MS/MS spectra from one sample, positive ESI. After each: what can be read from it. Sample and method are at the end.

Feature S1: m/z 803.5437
> (413.2662, 100)
> (283.2622, 78)
> (414.2668, 29)
> (311.2944, 25)
> (284.2666, 16)
> (301.1400, 16) C16H22NaO4+
> (133.0852, 10)
> (285.2706, 9)
> (177.1125, 8)
> (801.5413, 7)
Identity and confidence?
Tentative composition C48H76NaO8+. (p = 0.81). RT = 498 s

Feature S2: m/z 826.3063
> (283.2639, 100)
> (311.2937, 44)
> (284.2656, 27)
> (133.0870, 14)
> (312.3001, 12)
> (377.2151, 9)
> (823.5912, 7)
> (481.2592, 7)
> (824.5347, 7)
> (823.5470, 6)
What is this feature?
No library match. Formula: undetermined. RT = 500 s

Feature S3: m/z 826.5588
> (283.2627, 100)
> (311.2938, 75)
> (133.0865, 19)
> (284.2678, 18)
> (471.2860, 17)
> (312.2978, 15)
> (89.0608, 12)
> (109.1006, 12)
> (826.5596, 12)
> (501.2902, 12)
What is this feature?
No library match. Formula: undetermined. Fragments with one fitting formula: 109.1006 C8H13+, 89.0608 C4H9O2+. RT = 505 s

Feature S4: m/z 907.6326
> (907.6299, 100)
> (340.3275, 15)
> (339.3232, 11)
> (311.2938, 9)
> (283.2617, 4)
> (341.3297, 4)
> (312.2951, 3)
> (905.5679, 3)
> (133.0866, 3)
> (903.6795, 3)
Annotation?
Tentative composition C46H92NaO15+. Another ion of the same compound would help confirm this. RT = 507 s

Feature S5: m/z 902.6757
> (339.3250, 100) C22H43O2+
> (340.3272, 26)
> (283.2605, 16)
> (133.0862, 10)
> (311.2950, 7)
> (177.1112, 6)
> (902.6710, 5) C46H96NO15+ precursor
> (383.3506, 4) C24H47O3+
> (134.0893, 3)
> (284.2677, 3)
Annotation?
Tentatively CCCCCCCCCCCCCCCCCCCC(=O)OCCOCCOCCOCCOCCOCCOCCOCCOCCOCCOCCOCCOCCO or a related isomer (C46H92O15, [M+NH4]+). (p = 0.63). RT = 508 s.
Ranked candidates for C46H92O15 [M+NH4]+: CCCCCCCCCCCCCCCCCCCC(=O)OCCOCCOCCOCCOCCOCCOCCOCCOCCOCCOCCOCCOCCO: 0.63 | something else: 0.37

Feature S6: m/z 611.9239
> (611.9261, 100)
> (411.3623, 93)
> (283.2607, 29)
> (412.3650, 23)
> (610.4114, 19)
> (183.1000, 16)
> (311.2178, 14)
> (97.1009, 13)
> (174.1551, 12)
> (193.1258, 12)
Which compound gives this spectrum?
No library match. Formula: undetermined. Fragments with one fitting formula: 97.1009 C7H13+. RT = 514 s

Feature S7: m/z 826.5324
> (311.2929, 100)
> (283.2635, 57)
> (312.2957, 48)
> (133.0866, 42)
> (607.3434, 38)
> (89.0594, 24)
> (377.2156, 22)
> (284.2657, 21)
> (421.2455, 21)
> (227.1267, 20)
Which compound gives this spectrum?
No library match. Formula: undetermined. Fragments with one fitting formula: 89.0594 C4H9O2+. Possible markers: 89.0594 (polyethylene glycol unit). RT = 518 s

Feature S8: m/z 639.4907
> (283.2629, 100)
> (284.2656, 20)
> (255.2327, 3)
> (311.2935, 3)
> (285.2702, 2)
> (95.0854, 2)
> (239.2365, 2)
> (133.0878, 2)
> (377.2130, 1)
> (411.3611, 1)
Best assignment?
[M+K]+ of C36H72O6; probably 2-[2-[2-(2-dodecoxyethoxy)ethoxy]ethoxy]ethyl hexadecanoate, CCCCCCCCCCCCCCCC(=O)OCCOCCOCCOCCOCCCCCCCCCCCC or a near isomer. (p = 0.73). RT = 528 s

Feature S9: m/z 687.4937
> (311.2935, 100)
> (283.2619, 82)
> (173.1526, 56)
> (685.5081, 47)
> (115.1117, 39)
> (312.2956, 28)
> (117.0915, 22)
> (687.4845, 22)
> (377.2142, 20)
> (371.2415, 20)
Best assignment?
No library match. Formula: undetermined. Fragments with one fitting formula: 117.0915 C6H13O2+. RT = 538 s

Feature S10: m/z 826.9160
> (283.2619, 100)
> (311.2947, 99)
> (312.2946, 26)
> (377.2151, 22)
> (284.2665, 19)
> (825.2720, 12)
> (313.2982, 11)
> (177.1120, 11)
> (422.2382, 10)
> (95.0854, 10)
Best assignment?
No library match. Formula: undetermined. Fragments with one fitting formula: 95.0854 C7H11+. RT = 540 s

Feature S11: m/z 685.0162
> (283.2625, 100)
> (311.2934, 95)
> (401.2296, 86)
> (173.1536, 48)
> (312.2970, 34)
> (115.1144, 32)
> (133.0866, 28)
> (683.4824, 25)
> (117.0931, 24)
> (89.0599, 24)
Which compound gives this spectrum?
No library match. Formula: undetermined. Fragments with one fitting formula: 89.0599 C4H9O2+. Possible markers: 89.0599 (polyethylene glycol unit). RT = 541 s

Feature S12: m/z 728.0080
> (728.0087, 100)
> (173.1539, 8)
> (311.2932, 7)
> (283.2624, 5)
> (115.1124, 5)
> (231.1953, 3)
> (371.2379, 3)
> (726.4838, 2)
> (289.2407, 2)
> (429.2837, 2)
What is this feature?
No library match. Formula: undetermined. Fragments with one fitting formula: 115.1124 C7H15O+. RT = 547 s

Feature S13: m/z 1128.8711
> (283.2629, 100)
> (284.2662, 19)
> (1128.8672, 13) C60H122NO17+ precursor
> (255.2312, 5) C16H31O2+
> (311.2924, 5)
> (133.0845, 4)
> (147.0484, 4)
> (312.3002, 4)
> (207.1056, 4)
> (285.2683, 4)
Which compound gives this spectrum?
Tentative composition C60H122NO17+. (p = 0.50). RT = 551 s.
Ranked candidates for C60H118O17 [M+NH4]+: CCCCCCCCCCCCCCCC(=O)OCCOCCOCCOCCOCCOCCOCCOCCOCCOCCOCCOCCOCCOCCOC(=O)CCCCCCCCCCCCCCC (in silico): 0.14 | something else: 0.86

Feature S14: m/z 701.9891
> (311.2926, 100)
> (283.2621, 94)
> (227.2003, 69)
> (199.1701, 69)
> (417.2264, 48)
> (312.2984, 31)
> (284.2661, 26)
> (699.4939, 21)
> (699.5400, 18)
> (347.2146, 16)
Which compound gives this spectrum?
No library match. Formula: undetermined. RT = 552 s

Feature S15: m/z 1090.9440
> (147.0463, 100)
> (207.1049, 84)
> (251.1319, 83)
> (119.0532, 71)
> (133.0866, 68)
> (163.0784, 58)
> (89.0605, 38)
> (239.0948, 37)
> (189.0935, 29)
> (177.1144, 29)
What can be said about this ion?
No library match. Formula: undetermined. Fragments with one fitting formula: 89.0605 C4H9O2+. Possible markers: 89.0605 (polyethylene glycol unit). RT = 566 s

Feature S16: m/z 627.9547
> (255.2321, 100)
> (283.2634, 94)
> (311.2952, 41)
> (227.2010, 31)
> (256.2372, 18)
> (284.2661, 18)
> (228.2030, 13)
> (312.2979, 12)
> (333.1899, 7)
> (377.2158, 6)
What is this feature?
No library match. Formula: undetermined. RT = 583 s

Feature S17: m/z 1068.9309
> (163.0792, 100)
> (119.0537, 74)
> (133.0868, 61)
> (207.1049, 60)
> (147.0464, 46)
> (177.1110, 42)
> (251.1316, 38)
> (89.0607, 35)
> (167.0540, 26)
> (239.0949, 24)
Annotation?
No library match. Formula: undetermined. Fragments with one fitting formula: 89.0607 C4H9O2+. Possible markers: 89.0607 (polyethylene glycol unit). RT = 588 s

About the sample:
Source: Homo sapiens
Instrument: maXis
Preparation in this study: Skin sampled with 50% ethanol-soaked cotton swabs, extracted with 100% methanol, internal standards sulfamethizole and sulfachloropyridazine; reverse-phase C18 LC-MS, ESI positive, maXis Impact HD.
Side: Left
Method: reverse phase C18, ESI positive, maXis Impact HD
Material: face skin swab
Treatment: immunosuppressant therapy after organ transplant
Extract: methanol 100%
Clinical group: transplant recipients, chronic illness
Time: lab visit
Project: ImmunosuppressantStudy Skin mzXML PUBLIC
